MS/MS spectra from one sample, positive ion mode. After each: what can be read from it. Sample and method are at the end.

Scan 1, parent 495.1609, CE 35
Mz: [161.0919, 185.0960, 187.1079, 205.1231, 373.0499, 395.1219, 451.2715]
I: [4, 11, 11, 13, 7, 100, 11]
Ranked ion formulas (unconfirmed): C22H27N2O11+, score 0.81. Top candidate: [M+H]+ of C22H26N2O11. Under C22H27N2O11+: fragment formulas: 373.0499 C13H13N2O11+, 205.1231 C13H17O2+, 187.1079 C8H15N2O3+, 185.0960 C13H13O+, 161.0919 C6H13N2O3+. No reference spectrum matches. tR 76.8 min.

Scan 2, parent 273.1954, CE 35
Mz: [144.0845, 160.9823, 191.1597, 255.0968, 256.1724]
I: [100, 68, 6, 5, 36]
[M+H]+ of C17H24N2O; a weak lead is C7:0 Tryptamine, CCCCCCC(=O)NCCc1c[nH]c2ccccc12 or something close to it. The candidate was generated in silico. Some main peaks are unassigned, so the spectrum may be mixed. tR 77.1 min.

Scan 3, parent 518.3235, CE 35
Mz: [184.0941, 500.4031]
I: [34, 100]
Best ion formula, uncertain: C26H49NO7P+. A better scan would help confirm this. Some main peaks are unassigned, so the spectrum may be mixed. The spectrum may be mixed. tR 77.5 min.

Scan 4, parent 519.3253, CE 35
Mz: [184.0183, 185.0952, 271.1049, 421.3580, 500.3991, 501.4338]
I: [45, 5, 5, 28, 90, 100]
Best ion formula, uncertain: C26H49NO7P+. What was isolated is the M+1 isotope of that ion. The spectrum may be mixed. tR 77.5 min.

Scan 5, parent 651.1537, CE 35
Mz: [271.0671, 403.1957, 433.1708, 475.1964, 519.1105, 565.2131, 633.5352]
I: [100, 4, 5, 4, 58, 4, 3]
Neutral losses: C5H8O4 to 519.1105. Ranked ion formulas (unconfirmed): C23H32N4O16P+, score 0.08. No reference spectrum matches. tR 77.6 min.

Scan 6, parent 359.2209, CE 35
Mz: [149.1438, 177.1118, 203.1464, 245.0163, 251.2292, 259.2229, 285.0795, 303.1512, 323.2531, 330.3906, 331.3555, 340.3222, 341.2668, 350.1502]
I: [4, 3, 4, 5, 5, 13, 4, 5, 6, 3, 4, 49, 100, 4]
Best ion formula, uncertain: C22H31O4+. A better scan would help confirm this. Some main peaks are unassigned, so the spectrum may be mixed. tR 78.0 min.

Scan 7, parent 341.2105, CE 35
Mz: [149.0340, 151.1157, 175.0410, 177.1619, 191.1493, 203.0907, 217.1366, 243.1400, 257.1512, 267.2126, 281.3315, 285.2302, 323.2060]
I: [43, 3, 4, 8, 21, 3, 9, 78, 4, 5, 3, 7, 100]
Best ion formula, uncertain: C22H29O3+. A better scan would help confirm this. Some main peaks are unassigned, so the spectrum may be mixed. tR 78.1 min.

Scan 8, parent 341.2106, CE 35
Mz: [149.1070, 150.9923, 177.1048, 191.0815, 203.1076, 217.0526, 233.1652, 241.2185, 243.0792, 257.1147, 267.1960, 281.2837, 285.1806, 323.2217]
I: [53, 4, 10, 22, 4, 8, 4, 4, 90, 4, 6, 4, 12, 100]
Best ion formula, uncertain: C22H29O3+. A better scan would help confirm this. Some main peaks are unassigned, so the spectrum may be mixed. tR 78.1 min.

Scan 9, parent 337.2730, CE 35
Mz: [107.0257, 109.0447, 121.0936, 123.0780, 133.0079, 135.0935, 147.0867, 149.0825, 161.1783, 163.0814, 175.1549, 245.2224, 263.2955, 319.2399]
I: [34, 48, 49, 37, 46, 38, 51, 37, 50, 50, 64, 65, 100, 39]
No formula scored well. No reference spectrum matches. tR 78.1 min.

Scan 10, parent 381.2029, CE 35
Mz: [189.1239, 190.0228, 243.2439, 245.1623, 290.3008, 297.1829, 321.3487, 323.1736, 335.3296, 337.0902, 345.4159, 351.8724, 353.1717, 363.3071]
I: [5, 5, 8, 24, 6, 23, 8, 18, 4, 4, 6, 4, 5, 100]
Best ion formula, uncertain: C22H30NaO4+. Another ion of the same compound would help confirm this. Some main peaks are unassigned, so the spectrum may be mixed. tR 78.1 min.

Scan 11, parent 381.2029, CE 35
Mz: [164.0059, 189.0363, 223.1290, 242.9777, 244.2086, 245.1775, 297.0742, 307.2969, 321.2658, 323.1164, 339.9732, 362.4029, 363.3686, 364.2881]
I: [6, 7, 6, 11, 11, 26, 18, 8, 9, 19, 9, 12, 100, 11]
Best ion formula, uncertain: C22H30NaO4+. Another ion of the same compound would help confirm this. Some main peaks are unassigned, so the spectrum may be mixed. tR 78.1 min.

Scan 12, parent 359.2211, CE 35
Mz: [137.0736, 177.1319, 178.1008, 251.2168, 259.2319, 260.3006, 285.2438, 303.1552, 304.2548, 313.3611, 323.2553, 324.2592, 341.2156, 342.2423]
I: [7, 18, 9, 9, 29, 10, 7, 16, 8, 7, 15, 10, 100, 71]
Best ion formula, uncertain: C22H31O4+. Some main peaks are unassigned, so the spectrum may be mixed. tR 78.2 min.

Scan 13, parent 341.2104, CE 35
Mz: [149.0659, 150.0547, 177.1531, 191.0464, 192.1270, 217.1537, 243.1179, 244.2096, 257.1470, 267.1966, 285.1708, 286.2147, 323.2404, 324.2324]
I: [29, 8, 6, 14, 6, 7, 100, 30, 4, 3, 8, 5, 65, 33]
Best ion formula, uncertain: C22H29O3+. Another ion of the same compound would help confirm this. Some main peaks are unassigned, so the spectrum may be mixed. tR 78.2 min.

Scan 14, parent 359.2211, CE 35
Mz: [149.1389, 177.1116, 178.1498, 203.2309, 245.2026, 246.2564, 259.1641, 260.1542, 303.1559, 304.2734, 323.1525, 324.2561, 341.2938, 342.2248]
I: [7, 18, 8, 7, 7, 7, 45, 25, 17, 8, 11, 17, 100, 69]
Best ion formula, uncertain: C22H31O4+. A better scan would help confirm this. Some main peaks are unassigned, so the spectrum may be mixed. tR 78.2 min.

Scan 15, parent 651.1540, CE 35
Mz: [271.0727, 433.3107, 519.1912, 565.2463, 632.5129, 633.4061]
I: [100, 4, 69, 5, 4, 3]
Ranked ion formulas (unconfirmed): C23H32N4O16P+, score 0.08. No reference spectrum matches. tR 78.4 min.

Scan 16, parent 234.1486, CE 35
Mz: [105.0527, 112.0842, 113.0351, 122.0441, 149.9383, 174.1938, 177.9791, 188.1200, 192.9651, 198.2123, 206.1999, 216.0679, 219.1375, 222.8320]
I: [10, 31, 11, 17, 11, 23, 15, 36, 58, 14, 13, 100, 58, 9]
Best ion formula, uncertain: C14H20NO2+. Some main peaks are unassigned, so the spectrum may be mixed. tR 78.6 min.

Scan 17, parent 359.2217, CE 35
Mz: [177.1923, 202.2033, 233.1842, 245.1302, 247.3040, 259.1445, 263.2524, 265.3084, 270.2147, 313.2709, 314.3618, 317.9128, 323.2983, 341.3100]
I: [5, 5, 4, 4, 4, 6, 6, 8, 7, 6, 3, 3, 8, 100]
Best ion formula, uncertain: C22H31O4+. Another ion of the same compound would help confirm this. Some main peaks are unassigned, so the spectrum may be mixed. tR 78.6 min.

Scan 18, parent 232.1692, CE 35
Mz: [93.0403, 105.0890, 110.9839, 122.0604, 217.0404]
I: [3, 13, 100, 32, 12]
Best ion formula, uncertain: C15H22NO+. Some main peaks are unassigned, so the spectrum may be mixed. tR 78.7 min.

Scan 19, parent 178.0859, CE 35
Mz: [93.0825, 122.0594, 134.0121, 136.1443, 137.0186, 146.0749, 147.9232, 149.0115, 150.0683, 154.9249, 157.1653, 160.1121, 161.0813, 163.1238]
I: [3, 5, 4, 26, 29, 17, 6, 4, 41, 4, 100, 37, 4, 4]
Best ion formula, uncertain: C10H12NO2+. Some main peaks are unassigned, so the spectrum may be mixed. tR 78.7 min.

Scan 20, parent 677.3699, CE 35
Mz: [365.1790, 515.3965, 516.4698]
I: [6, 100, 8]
Ranked ion formulas (unconfirmed): C35H60NaO7P2+, score 0.54. Top candidate: [M+Na]+ of C35H60O7P2. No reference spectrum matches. tR 78.9 min.

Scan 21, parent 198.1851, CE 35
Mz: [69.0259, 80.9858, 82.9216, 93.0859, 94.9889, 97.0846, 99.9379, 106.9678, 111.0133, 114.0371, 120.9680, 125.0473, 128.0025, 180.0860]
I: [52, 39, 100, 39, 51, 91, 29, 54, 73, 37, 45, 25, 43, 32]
Best ion formula, uncertain: C12H24NO+. Some main peaks are unassigned, so the spectrum may be mixed. tR 79.3 min.

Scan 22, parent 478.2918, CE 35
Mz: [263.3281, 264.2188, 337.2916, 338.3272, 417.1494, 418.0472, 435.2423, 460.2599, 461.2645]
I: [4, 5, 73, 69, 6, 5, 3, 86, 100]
Neutral losses: NH3 to 461.2645. Ranked ion formulas (unconfirmed): C26H44N3OS2+, score 0.71. Top candidate: [M+H]+ of C26H43N3OS2. Under C26H44N3OS2+: fragment formulas: 461.2645 C26H41N2OS2+, 337.2916 C22H41S+. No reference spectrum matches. tR 79.3 min.

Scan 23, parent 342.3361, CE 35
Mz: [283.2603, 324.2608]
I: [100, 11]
Best ion formula, uncertain: C21H44NO2+. Some main peaks are unassigned, so the spectrum may be mixed. tR 79.3 min.

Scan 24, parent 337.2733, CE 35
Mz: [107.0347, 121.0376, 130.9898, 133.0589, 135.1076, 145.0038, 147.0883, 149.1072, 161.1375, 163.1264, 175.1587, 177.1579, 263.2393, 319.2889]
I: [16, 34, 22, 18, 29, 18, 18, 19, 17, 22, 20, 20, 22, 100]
Best ion formula, uncertain: C21H37O3+. Some main peaks are unassigned, so the spectrum may be mixed. tR 79.4 min.

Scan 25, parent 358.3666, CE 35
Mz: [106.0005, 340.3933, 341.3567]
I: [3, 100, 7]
Best ion formula, uncertain: C22H48NO2+. A better scan would help confirm this. Some main peaks are unassigned, so the spectrum may be mixed. tR 79.5 min.

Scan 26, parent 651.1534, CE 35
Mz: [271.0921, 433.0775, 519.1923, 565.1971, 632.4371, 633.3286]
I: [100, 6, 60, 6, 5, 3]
Composition C29H31O17+; not identified further. A better scan would help confirm this. Some main peaks are unassigned, so the spectrum may be mixed. tR 79.6 min.

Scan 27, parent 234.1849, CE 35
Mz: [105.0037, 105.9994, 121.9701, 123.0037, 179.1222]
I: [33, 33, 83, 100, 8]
Best ion formula, uncertain: C15H24NO+. Some main peaks are unassigned, so the spectrum may be mixed. tR 79.8 min.

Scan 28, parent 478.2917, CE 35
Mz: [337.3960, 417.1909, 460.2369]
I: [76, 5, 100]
Best ion formula, uncertain: C23H45NO7P+. A better scan would help confirm this. Some main peaks are unassigned, so the spectrum may be mixed. tR 79.8 min.

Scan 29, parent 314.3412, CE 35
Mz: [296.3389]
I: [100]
Best ion formula, uncertain: C20H44NO+. A better scan would help confirm this. Some main peaks are unassigned, so the spectrum may be mixed. tR 79.8 min.

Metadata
Listed for the study as a whole: Petroselinum crispum, blank sample
MS platform: LTQ-FT (Thermo Fisher Scientific)
Sample metadata: organism: Petroselinum crispum; treatment: cultivation shelf grown; tissue: shoot; cultivar: Paramount
Project: LC-MS analysis of parsley
